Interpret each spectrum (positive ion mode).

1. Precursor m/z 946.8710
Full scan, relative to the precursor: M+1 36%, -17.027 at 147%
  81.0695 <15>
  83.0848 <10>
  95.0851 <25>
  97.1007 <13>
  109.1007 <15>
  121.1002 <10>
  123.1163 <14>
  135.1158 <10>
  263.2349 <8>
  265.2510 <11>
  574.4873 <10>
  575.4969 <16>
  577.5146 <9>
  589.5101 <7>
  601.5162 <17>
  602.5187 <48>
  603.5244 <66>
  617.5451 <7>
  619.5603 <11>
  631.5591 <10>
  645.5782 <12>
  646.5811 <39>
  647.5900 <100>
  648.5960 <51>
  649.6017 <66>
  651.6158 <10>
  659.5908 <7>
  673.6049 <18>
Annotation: Composition C60H114NO6+; not identified further. The selected precursor is its M+2 isotope peak. Elutes at 942 s. Collision energy 27.

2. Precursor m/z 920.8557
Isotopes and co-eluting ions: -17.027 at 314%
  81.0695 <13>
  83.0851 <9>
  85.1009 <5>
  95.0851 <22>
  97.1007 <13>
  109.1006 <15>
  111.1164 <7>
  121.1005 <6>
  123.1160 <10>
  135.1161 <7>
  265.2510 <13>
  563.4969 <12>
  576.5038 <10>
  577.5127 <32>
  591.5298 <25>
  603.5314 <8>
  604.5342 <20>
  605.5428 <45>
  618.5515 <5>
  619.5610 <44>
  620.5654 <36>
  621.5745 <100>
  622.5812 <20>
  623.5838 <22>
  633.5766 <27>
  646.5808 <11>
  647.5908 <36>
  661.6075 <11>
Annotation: Composition C58H112NO6+; not identified further. The selected precursor is its M+2 isotope peak. Elutes at 944 s. Collision energy 27.

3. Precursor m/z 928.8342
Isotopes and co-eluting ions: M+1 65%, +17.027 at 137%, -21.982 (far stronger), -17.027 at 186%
  81.0695 <8> C6H9+
  83.0852 <5> C6H11+
  93.0691 <2>
  95.0850 <13> C7H11+
  97.1008 <5> C7H13+
  107.0847 <2>
  109.1005 <8> C8H13+
  121.1004 <5> C9H13+
  123.1161 <6> C9H15+
  133.1001 <2>
  135.1157 <4> C10H15+
  137.1313 <3>
  147.1154 <2>
  149.1311 <4>
  163.1469 <2>
  245.2246 <5> C18H29+
  263.2353 <11> C18H31O+
  265.2503 <4> C18H33O+
  293.2806 <3>
  319.2603 <3>
  337.2717 <2>
  369.3331 <4>
  599.4995 <43> C39H67O4+
  601.5150 <28> C39H69O4+
  603.5295 <3>
  629.5463 <29> C41H73O4+
  631.5615 <100> C41H75O4+
  633.5759 <4> C41H77O4+
Annotation: Tentative composition C59H110NO6+. Elutes at 944 s. Collision energy 27.

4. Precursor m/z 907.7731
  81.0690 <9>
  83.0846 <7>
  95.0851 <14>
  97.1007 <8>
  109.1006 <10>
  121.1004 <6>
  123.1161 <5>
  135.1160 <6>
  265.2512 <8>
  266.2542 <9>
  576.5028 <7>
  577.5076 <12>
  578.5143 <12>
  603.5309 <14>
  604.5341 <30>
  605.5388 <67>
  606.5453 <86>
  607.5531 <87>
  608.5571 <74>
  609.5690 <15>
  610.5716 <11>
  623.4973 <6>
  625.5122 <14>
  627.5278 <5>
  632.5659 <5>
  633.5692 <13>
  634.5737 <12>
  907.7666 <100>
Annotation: Composition C57H104NaO6+; not identified further. A better scan would help confirm this. Much of the strong signal is not assigned to this ion. The spectrum may be mixed. Elutes at 933 s. Collision energy 27.

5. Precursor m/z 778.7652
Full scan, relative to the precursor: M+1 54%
  255.2300 <6> C16H31O2+
  283.2611 <29> C18H35O2+
  311.2921 <16> C20H39O2+
  494.4897 <11> C32H64NO2+
  522.5209 <21> C34H68NO2+
  540.5320 <1>
  550.5519 <4> C36H72NO2+
  778.7595 <100> C50H100NO4+ (precursor)
Annotation: Tentative composition C50H100NO4+. Elutes at 934 s. Collision energy 27.

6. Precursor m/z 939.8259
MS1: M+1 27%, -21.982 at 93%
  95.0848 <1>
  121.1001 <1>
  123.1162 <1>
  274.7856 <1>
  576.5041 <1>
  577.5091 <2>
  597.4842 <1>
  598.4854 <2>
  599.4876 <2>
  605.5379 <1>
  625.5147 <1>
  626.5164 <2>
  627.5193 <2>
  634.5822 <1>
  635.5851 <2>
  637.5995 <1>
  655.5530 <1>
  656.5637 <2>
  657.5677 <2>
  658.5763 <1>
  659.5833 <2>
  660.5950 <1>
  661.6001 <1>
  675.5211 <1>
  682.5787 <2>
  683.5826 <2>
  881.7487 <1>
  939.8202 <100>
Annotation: Tentative composition C59H110NaO6+. The selected precursor is its M+2 isotope peak. Elutes at 944 s. Collision energy 27.

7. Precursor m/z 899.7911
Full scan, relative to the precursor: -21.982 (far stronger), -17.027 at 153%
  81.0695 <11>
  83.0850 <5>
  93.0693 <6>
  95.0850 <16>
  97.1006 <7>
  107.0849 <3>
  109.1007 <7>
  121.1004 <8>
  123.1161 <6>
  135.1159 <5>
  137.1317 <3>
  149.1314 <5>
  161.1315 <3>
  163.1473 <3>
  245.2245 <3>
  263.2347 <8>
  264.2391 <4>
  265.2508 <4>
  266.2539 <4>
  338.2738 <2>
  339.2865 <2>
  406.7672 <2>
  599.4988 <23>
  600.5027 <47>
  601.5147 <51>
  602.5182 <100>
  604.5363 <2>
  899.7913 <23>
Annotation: Composition C57H104NO6+; not identified further. The selected precursor is its M+1 isotope peak. Elutes at 937 s. Collision energy 27.

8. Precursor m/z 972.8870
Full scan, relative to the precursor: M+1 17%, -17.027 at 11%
  75.0674 <4>
  81.0695 <13> C6H9+
  83.0851 <6> C6H11+
  93.0694 <4>
  95.0850 <21> C7H11+
  96.0883 <5>
  97.1007 <6> C7H13+
  107.0850 <4>
  109.1005 <11> C8H13+
  110.1040 <3>
  111.1162 <4>
  121.1007 <4> C9H13+
  123.1160 <7> C9H15+
  137.1318 <4> C10H17+
  149.1317 <4>
  163.1470 <4> C12H19+
  175.1471 <3>
  245.2246 <5> C18H29+
  263.2349 <12> C18H31O+
  264.2385 <6>
  412.3846 <4>
  599.4988 <17>
  600.5028 <54>
  601.5060 <49> C38H67NO4+•
  672.5946 <4>
  673.6071 <26> C44H81O4+
  674.6116 <79>
  675.6152 <100> C43H81NO4+•
Annotation: Composition C62H118NO6+; not identified further. A better scan would help confirm this. Elutes at 935 s. Collision energy 27.

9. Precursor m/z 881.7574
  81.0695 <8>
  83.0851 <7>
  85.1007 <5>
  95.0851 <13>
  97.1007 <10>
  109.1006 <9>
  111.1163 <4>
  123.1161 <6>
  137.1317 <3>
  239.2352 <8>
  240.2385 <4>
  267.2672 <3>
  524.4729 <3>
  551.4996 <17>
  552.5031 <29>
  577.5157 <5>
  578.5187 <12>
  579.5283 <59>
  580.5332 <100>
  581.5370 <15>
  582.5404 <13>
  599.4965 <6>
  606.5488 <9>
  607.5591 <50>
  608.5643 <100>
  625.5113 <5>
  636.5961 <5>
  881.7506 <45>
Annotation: Composition C55H102NaO6+; not identified further. A better scan would help confirm this. Much of the strong signal is not assigned to this ion. The spectrum may be mixed. Elutes at 942 s. Collision energy 27.

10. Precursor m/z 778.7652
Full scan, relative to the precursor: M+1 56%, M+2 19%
  184.0716 <1>
  255.2298 <6> C16H31O2+
  283.2611 <29> C18H35O2+
  311.2922 <14> C20H39O2+
  494.4898 <9> C32H64NO2+
  494.5299 <1>
  512.5021 <1>
  522.4758 <1>
  522.5210 <18> C34H68NO2+
  540.5298 <1>
  550.5511 <4> C36H72NO2+
  778.7596 <100> C50H100NO4+ (precursor)
Annotation: Tentative composition C50H100NO4+. Elutes at 942 s. Collision energy 27.

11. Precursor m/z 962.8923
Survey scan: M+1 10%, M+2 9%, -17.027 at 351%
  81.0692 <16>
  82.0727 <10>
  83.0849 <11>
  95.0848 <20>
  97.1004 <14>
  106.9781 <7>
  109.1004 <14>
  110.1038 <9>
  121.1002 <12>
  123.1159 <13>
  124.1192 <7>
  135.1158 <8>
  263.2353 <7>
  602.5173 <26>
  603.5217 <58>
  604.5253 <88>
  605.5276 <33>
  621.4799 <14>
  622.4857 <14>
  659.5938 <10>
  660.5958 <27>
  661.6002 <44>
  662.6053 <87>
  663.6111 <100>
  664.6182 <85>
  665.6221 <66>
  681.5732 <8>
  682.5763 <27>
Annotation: Tentative composition C61H118NO6+. The selected precursor is its M+2 isotope peak. Elutes at 945 s. Collision energy 27.

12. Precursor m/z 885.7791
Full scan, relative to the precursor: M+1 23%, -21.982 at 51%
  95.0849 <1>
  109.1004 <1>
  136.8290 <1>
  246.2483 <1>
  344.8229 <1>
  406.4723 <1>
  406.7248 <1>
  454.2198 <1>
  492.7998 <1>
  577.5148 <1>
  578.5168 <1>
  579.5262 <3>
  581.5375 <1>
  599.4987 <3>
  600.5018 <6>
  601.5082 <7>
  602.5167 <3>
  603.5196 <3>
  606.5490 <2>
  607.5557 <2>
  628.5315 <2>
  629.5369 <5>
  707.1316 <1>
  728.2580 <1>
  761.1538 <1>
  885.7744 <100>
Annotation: Tentative composition C55H104NaO6+. The selected precursor is its M+2 isotope peak. Elutes at 937 s. Collision energy 27.

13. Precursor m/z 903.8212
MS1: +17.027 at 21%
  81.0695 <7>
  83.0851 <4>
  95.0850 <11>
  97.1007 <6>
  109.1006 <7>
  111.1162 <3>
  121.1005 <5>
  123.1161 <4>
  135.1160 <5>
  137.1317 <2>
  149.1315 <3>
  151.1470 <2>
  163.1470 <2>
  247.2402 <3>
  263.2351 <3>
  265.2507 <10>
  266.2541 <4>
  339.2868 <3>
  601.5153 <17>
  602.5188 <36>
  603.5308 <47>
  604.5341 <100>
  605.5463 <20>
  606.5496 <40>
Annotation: Composition C57H108NO6+; not identified further. The selected precursor is its M+1 isotope peak. Elutes at 936 s. Collision energy 27.

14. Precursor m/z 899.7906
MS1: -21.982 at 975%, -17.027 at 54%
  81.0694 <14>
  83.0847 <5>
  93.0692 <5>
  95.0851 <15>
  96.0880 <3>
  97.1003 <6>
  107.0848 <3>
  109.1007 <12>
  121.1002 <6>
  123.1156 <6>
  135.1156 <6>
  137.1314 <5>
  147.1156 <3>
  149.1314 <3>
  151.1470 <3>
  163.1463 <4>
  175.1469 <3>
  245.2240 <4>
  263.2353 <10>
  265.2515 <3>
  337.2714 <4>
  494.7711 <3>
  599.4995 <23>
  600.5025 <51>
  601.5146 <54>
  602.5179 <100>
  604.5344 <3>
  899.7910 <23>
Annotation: Composition C57H104NO6+; not identified further. The selected precursor is its M+1 isotope peak. Elutes at 946 s. Collision energy 27.

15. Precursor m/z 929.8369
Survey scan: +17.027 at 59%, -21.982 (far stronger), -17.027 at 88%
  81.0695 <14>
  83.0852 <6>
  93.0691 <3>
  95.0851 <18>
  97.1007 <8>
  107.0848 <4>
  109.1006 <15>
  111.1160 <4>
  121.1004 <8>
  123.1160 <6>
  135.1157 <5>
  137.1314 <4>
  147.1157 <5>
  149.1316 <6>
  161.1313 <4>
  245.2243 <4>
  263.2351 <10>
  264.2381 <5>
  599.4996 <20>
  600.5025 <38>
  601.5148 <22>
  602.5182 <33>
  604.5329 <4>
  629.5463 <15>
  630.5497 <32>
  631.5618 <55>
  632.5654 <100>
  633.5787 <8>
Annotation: Tentative composition C59H110NO6+. Elutes at 940 s. Collision energy 27.

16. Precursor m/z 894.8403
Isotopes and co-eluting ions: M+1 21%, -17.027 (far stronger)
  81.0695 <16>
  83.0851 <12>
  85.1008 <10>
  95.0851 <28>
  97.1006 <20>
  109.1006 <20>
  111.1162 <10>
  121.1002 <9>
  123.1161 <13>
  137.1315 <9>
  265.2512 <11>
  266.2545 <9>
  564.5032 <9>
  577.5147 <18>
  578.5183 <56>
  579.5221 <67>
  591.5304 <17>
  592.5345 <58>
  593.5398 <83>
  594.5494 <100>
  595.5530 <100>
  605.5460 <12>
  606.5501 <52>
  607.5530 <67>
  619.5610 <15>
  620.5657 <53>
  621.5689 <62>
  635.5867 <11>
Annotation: Composition C56H110NO6+; not identified further. The selected precursor is its M+2 isotope peak. Elutes at 939 s. Collision energy 27.

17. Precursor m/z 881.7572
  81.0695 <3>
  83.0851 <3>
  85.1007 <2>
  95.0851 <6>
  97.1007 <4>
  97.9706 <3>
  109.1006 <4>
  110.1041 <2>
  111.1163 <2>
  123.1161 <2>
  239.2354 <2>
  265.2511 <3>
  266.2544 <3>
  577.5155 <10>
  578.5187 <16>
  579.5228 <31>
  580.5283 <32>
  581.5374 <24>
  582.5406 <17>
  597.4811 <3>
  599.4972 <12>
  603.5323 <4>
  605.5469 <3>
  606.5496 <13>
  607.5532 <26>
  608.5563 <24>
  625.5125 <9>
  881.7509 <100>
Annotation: Composition C55H102NaO6+; not identified further. A better scan would help confirm this. The spectrum may be mixed. Elutes at 935 s. Collision energy 27.

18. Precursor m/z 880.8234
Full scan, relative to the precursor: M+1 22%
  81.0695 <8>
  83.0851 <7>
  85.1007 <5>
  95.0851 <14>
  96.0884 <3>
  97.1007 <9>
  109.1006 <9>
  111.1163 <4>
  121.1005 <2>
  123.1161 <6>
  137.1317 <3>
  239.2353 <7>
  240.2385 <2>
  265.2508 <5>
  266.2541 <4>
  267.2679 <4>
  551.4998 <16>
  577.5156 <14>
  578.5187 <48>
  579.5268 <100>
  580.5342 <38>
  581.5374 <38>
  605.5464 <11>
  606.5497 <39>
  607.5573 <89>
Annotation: Composition C55H108NO6+; not identified further. The selected precursor is its M+2 isotope peak. Elutes at 938 s. Collision energy 27.

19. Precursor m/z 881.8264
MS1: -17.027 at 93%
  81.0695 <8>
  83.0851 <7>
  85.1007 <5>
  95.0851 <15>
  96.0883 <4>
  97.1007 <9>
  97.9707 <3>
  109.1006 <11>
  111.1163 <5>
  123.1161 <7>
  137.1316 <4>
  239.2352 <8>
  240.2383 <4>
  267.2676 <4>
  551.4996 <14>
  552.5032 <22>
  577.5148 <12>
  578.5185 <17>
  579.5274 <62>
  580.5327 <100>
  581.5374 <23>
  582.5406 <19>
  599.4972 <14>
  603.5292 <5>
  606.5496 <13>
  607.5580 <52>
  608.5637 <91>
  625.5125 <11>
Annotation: Composition C54H109N2O6+; not identified further. Another ion of the same compound would help confirm this. Elutes at 939 s. Collision energy 27.

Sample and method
Sample origin: Helicoverpa armigera
Acquired on: Thermo Fusion Tribrid Orbitrap
This injection: medium: artificial diet; treatment: artificial diet (control); material: whole larvae; time: mid response (12-24 h); method: positive mode; chromatography: Reversed phase; ACQUITY UPLC HSS T3 (100 x 2.1mm,1.8um)
Dataset: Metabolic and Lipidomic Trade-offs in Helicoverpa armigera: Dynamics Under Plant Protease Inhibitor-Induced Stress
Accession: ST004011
